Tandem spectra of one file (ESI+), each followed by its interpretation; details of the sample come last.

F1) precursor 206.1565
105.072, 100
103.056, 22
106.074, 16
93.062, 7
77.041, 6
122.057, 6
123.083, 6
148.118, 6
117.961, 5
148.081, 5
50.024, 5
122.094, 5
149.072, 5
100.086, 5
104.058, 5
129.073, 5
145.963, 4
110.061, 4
Ion formula probably C13H20NO+. This scan alone may not settle the call. Some main peaks are unassigned, so the spectrum may be mixed. tR 8.1 min.

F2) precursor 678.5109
537.493, 100 <C34H65O4+ (C2H8NO4P lost)>
538.494, 76
539.496, 25
282.278, 16 <C18H36NO+>
285.806, 15
109.107, 14
540.502, 13 <C33H66NO4+ (C3H7O4P lost)>
137.135, 13
352.260, 12
90.038, 12
239.238, 12 <C16H31O+>
416.172, 12
239.289, 12
141.126, 11 <C9H17O+>
250.883, 11
271.071, 11 <C12H16O5P+>
561.176, 11
396.128, 11
Ion C36H73NO8P+, likely [M+H]+ of C36H72NO8P; structure open. Class: Glycerophospholipids. tR 8.2 min.

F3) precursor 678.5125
537.486, 100 <C34H65O4+ (C2H8NO4P lost)>
538.493, 27
97.100, 15 <C7H13+>
268.271, 13
151.154, 13
539.499, 12
109.103, 11
225.221, 11 <C15H29O+>
323.194, 10
130.166, 10
299.257, 10 <C18H35O3+>
387.092, 10
388.415, 9
83.085, 8 <C6H11+>
91.058, 8
489.655, 8
265.753, 8
472.111, 8
Ion formula probably C36H73NO8P+. Class: Glycerophospholipids. tR 8.3 min.

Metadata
Source given for the study: environmental samples
Mass spectrometer: maXis
Preparation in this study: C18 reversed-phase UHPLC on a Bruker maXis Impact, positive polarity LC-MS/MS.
Material: bacterial isolate
Setting: cave
Dataset: Cave Bacteria Metabolic Profiling
Keywords: Cave Bacteria
